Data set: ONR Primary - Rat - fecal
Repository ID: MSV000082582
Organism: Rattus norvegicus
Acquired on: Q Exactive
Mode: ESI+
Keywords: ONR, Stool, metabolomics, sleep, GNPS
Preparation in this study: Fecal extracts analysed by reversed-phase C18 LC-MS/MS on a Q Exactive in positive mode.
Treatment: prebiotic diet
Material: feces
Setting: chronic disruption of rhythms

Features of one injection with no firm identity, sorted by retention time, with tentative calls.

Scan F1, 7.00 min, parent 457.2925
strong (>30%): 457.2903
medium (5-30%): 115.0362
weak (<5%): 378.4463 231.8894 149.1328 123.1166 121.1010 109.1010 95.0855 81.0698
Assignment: Formula candidates: C26H42NaO5+ 0.11. Low-mass fragments fit 149.1328 C11H17+, 123.1166 C9H15+, 121.1010 C9H13+, 109.1010 C8H13+, 95.0855 C7H11+, 81.0698 C6H9+.

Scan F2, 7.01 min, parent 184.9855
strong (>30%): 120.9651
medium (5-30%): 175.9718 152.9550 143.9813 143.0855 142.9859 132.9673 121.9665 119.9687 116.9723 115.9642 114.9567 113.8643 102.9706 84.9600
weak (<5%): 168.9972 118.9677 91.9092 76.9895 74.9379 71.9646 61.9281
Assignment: Reads as inorganic or metal-containing ion. Confidence 0.80.

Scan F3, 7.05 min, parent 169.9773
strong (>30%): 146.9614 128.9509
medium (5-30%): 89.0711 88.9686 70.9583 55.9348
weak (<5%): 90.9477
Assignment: Reads as inorganic or metal-containing ion. Confidence 0.80.

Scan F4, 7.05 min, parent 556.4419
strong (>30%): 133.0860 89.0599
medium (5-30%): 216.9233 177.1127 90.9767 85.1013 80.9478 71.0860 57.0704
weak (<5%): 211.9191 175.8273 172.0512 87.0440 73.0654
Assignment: Likely Octaethylene glycol monododecyl ether, CCCCCCCCCCCCOCCOCCOCCOCCOCCOCCOCCOCCO or a close isomer (C28H58O9, [M+NH4]+). Class: Organooxygen compounds. Confidence 0.73.
Assigned peaks: 177.1127 = C8H17O4+ | 133.0860 = C6H13O3+ | 89.0599 = C4H9O2+ | 85.1013 = C6H13+ | 73.0654 = C4H9O+ | 71.0860 = C5H11+ | 57.0704 = C4H9+
Ranked candidates for C28H58O9 [M+NH4]+: Octaethylene glycol monododecyl ether, CCCCCCCCCCCCOCCOCCOCCOCCOCCOCCOCCOCCO, p=73% | other, p=27%

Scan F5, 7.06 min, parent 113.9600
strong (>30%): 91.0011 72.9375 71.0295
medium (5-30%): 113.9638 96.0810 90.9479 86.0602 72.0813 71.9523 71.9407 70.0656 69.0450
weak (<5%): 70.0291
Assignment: No confident match or formula.

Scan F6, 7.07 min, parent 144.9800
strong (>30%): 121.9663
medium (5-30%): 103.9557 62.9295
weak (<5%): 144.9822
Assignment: Reads as inorganic or metal-containing ion. This scan alone may not settle the call. Confidence 0.78.

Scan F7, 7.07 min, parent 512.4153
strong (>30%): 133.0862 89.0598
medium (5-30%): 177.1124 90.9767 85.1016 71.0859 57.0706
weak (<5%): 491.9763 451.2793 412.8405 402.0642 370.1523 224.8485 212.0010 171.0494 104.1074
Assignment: Likely Dodecylheptaglycol, CCCCCCCCCCCCOCCOCCOCCOCCOCCOCCOCCO or a close isomer (C26H54O8, [M+NH4]+). Confidence 0.72.
Assigned peaks: 177.1124 = C8H17O4+ | 133.0862 = C6H13O3+ | 89.0598 = C4H9O2+ | 85.1016 = C6H13+ | 71.0859 = C5H11+ | 57.0706 = C4H9+
Ranked candidates for C26H54O8 [M+NH4]+: Dodecylheptaglycol, CCCCCCCCCCCCOCCOCCOCCOCCOCCOCCOCCO, p=72% | other, p=28%

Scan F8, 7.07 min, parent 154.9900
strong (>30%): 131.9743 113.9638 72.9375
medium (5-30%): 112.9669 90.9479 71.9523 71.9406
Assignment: Reads as inorganic or metal-containing ion. Confidence 0.80.

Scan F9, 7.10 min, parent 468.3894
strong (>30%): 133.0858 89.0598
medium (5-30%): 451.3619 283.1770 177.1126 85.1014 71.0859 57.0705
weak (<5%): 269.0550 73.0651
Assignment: Tentatively Hexaethylene glycol monododecyl ether, CCCCCCCCCCCCOCCOCCOCCOCCOCCOCCO or a related isomer (C24H50O7, [M+NH4]+). Class: Organooxygen compounds. Confidence 0.57.
Assigned peaks: 451.3619 = C24H51O7+ (NH3 lost) | 85.1014 = C6H13+ | 71.0859 = C5H11+ | 57.0705 = C4H9+
Ranked candidates for C24H50O7 [M+NH4]+: Hexaethylene glycol monododecyl ether, CCCCCCCCCCCCOCCOCCOCCOCCOCCOCCO, p=57% | other, p=43%

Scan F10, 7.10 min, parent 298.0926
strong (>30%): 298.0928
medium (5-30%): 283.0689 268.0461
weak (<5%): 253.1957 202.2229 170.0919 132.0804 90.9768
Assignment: Formula candidates: C13H16NO7+ 0.67. If right, neutral C13H15NO7, [M+H]+. If C13H16NO7+: fragments: 268.0461 C11H10NO7+, 132.0804 C9H10N+.

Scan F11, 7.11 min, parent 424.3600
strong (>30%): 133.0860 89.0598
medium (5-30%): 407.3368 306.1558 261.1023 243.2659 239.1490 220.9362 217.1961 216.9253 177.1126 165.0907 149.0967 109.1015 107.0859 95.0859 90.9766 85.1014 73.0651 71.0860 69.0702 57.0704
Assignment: Low-mass fragments fit 149.0967 C10H13O+, 133.0860 C6H13O3+, 109.1015 C8H13+, 107.0859 C8H11+, 95.0859 C7H11+, 89.0598 C4H9O2+, 85.1014 C6H13+, 73.0651 C4H9O+, 71.0860 C5H11+, 69.0702 C5H9+, 57.0704 C4H9+. Commonly read as 133.0860 (polyethylene glycol unit), 89.0598 (polyethylene glycol unit), though other structures fit.

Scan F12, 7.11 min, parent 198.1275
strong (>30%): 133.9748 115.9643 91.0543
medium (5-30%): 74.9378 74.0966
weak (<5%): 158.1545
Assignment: Ion formula C14H16N+; adduct and structure open. Much of the strong signal is not assigned to this ion.

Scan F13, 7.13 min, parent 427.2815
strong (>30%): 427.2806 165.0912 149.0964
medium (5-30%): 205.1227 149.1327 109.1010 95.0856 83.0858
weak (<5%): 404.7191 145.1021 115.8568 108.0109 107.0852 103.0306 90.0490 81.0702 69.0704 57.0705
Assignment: Formula candidates: C20H44O7P+ 0.64; C25H40NaO4+ 0.14; C22H39N2O6+ 0.10. If right, neutral C20H43O7P, [M+H]+. If C20H44O7P+: peaks explained: 205.1227 C13H17O2+, 165.0912 C10H13O2+, 149.1327 C11H17+, 149.0964 C10H13O+, 109.1010 C8H13+, 107.0852 C8H11+, 95.0856 C7H11+, 83.0858 C6H11+, 81.0702 C6H9+.

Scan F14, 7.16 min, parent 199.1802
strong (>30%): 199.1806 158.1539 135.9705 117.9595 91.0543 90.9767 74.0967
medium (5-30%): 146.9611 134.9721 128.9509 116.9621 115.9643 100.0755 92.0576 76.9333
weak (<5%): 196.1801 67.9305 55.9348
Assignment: Ion formula probably C11H23N2O+. This scan alone may not settle the call. Much of the strong signal is not assigned to this ion.

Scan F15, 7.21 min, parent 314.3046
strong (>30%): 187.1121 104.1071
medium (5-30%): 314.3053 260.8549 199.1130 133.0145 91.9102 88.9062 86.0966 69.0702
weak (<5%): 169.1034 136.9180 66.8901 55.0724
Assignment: Ion formula C19H40NO2+; adduct and structure open. This scan alone may not settle the call. Confidence 0.97.
Assigned peaks: 314.3053 = precursor | 104.1071 = C5H14NO+ | 86.0966 = C5H12N+ | 69.0702 = C5H9+
Ranked candidates for C19H39NO2 [M+H]+: 3-(dimethylamino)propyl tetradecanoate, CCCCCCCCCCCCCC(=O)OCCCN(C)C, p=16% | N-[(2R)-1-hydroxy-3-methylbutan-2-yl]tetradecanamide, CCCCCCCCCCCCCC(=O)NC(CO)C(C)C, p=9% | other, p=75%
